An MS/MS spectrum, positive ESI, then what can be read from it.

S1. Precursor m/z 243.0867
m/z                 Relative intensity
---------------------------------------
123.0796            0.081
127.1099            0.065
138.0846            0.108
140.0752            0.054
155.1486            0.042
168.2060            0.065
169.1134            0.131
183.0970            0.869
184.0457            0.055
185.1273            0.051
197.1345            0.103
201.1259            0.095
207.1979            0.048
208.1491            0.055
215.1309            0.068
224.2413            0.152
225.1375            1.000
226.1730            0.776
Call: Composition C12H11N4O2+; not identified further. This scan alone may not settle the call. Much of the strong signal is not assigned to this ion. tR 4.7 min.

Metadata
Species: Homo sapiens
Acquired on: LTQ Orbitrap Velos
Study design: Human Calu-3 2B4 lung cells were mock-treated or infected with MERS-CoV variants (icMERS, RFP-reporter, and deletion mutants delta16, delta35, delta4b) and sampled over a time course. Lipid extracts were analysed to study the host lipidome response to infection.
Material: Calu-3 2B4 cells
Treatment: MERS-CoV delta4b mutant infection
Time: 3 hours
Method: lipidomics, positive mode
Title: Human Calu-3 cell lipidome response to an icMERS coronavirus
